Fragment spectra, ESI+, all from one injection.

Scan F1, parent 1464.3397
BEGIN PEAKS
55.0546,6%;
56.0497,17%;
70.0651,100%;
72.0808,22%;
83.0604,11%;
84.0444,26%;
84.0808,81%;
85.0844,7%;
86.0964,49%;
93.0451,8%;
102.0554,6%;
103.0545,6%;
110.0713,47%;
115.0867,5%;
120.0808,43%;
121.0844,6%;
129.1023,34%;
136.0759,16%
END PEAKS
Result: Low-mass fragments fit 136.0759 C8H10NO+, 129.1023 C6H13N2O+, 115.0867 C5H11N2O+, 110.0713 C5H8N3+, 103.0545 C8H7+, 102.0554 C4H8NO2+, 93.0451 C5H5N2+, 86.0964 C5H12N+, 84.0808 C5H10N+, 84.0444 C4H6NO+, 83.0604 C4H7N2+, 72.0808 C4H10N+, 70.0651 C4H8N+, 56.0497 C3H6N+, 55.0546 C4H7+. Often a marker: 136.0759 (tyrosine immonium), 110.0713 (histidine immonium), 86.0964 (leucine or isoleucine immonium); isomers are possible. RT 346 s.

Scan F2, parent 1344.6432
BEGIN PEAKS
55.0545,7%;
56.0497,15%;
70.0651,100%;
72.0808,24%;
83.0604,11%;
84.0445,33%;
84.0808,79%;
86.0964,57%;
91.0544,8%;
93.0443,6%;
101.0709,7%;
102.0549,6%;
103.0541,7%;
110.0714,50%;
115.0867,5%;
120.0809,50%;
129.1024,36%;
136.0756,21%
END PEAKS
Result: Low-mass fragments fit 136.0756 C8H10NO+, 129.1024 C6H13N2O+, 115.0867 C5H11N2O+, 110.0714 C5H8N3+, 103.0541 C8H7+, 102.0549 C4H8NO2+, 101.0709 C4H9N2O+, 93.0443 C5H5N2+, 91.0544 C7H7+, 86.0964 C5H12N+, 84.0808 C5H10N+, 84.0445 C4H6NO+, 83.0604 C4H7N2+, 72.0808 C4H10N+, 70.0651 C4H8N+, 56.0497 C3H6N+, 55.0545 C4H7+. Often a marker: 136.0756 (tyrosine immonium), 110.0714 (histidine immonium), 86.0964 (leucine or isoleucine immonium); isomers are possible. RT 347 s.

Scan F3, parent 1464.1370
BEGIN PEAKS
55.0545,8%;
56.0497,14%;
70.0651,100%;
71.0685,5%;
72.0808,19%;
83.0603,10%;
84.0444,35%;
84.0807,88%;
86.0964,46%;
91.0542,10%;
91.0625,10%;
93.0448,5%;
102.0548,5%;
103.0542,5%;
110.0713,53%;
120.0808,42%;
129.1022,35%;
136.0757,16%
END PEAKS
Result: Low-mass fragments fit 136.0757 C8H10NO+, 129.1022 C6H13N2O+, 110.0713 C5H8N3+, 103.0542 C8H7+, 102.0548 C4H8NO2+, 91.0542 C7H7+, 86.0964 C5H12N+, 84.0807 C5H10N+, 84.0444 C4H6NO+, 83.0603 C4H7N2+, 72.0808 C4H10N+, 70.0651 C4H8N+, 56.0497 C3H6N+, 55.0545 C4H7+. Often a marker: 136.0757 (tyrosine immonium), 110.0713 (histidine immonium), 86.0964 (leucine or isoleucine immonium); isomers are possible. RT 347 s.

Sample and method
Sample origin: Mus musculus
Acquired on: Q Exactive
Study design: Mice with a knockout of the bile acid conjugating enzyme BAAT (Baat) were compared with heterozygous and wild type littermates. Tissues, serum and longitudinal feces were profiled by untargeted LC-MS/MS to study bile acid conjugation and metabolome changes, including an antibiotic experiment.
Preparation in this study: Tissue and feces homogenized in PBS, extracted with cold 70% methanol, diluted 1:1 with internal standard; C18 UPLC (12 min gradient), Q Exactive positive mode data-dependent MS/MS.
Extract: 70% methanol
Material: blood serum
Project: BAAT knockout mouse metabolome
